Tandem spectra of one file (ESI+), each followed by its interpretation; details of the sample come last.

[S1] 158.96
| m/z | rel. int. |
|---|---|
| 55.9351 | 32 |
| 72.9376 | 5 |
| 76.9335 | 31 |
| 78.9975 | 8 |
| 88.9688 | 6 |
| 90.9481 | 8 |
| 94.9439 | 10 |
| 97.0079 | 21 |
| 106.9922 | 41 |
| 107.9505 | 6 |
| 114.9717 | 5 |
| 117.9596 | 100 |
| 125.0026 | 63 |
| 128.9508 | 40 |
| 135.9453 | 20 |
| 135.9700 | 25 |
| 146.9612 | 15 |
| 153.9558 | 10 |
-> Probably not a sample metabolite as such: calcium adduct ion, CaC4H2NO2Na+. Eluted at 331 s.

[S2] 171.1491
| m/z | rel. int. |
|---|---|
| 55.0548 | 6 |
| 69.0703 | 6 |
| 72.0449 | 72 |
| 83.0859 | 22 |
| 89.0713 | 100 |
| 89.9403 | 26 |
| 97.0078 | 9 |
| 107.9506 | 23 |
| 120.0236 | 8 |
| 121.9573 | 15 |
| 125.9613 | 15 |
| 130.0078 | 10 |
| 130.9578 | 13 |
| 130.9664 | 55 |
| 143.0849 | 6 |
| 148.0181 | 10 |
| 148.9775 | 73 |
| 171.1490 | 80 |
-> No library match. Formula: undetermined. Low-mass fragments fit 89.0713 C3H9N2O+, 83.0859 C6H11+, 72.0449 C3H6NO+, 69.0703 C5H9+, 55.0548 C4H7+. Eluted at 330 s.

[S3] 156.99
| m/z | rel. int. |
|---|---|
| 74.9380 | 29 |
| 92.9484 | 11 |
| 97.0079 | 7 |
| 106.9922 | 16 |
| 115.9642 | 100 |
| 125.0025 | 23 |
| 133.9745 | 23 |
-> Likely inorganic or metal-containing ion. A better scan would help confirm this. Eluted at 331 s.

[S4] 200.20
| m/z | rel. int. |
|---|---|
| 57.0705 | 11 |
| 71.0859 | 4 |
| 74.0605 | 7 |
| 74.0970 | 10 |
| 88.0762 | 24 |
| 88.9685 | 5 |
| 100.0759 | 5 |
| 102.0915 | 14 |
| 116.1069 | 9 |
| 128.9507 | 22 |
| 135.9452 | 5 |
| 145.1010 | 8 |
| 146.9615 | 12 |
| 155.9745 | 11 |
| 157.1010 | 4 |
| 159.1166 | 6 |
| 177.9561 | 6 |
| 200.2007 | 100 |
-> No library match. Formula: undetermined. Low-mass fragments fit 116.1069 C6H14NO+, 102.0915 C5H12NO+, 100.0759 C5H10NO+, 88.0762 C4H10NO+, 74.0970 C4H12N+, 74.0605 C3H8NO+, 71.0859 C5H11+, 57.0705 C4H9+. Eluted at 331 s.

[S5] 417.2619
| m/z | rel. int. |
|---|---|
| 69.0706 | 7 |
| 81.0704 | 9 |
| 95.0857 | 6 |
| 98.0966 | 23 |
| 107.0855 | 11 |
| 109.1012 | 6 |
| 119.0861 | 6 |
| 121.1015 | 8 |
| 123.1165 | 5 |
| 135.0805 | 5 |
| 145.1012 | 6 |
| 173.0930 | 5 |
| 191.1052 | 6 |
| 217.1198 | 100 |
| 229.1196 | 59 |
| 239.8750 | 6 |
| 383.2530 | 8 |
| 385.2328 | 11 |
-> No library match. Formula: undetermined. Low-mass fragments fit 145.1012 C11H13+, 135.0805 C9H11O+, 123.1165 C9H15+, 119.0861 C9H11+, 109.1012 C8H13+, 107.0855 C8H11+, 98.0966 C6H12N+, 95.0857 C7H11+, 81.0704 C6H9+, 69.0706 C5H9+. Eluted at 331 s.

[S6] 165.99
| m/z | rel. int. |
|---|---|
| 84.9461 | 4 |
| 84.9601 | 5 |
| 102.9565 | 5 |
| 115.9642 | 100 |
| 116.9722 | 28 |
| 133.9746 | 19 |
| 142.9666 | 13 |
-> Likely inorganic or metal-containing ion. Eluted at 330 s.

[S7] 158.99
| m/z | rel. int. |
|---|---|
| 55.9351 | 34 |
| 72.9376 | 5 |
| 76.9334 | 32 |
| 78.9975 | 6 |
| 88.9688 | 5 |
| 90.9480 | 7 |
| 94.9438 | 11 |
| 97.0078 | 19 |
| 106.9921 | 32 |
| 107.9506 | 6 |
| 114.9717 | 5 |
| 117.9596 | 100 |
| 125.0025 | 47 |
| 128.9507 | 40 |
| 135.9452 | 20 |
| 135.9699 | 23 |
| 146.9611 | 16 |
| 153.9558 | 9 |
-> Likely inorganic or metal-containing ion. Eluted at 332 s.

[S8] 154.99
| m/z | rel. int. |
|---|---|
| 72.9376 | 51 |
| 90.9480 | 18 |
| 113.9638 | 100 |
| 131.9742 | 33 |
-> Likely inorganic or metal-containing ion. Eluted at 330 s.

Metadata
Source: Euphorbiaceae
Mass spectrometer: Q-Exactive Plus
Preparation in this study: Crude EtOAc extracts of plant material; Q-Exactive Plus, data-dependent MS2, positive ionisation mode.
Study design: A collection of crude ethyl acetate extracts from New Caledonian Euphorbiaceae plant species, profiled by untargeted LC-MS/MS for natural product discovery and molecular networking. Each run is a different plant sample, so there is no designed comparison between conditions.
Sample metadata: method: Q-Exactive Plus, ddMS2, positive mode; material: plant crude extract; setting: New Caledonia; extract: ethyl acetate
Dataset: New Caledonian Euphorbiaceae part1
